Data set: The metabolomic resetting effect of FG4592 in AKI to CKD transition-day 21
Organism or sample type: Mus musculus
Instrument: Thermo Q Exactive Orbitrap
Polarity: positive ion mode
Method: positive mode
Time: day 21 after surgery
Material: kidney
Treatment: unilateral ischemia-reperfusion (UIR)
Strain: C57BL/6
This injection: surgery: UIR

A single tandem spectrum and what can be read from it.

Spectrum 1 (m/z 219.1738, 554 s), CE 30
90.055 3
105.070 1 C8H9+ (loss of C7H14O)
155.933 1
156.174 2
190.962 1
200.128 1
202.107 1
203.143 8 C14H19O+ (loss of CH4)
205.157 1
219.174 100 precursor
Interpretation: Best ion formula, uncertain: C15H23O+.
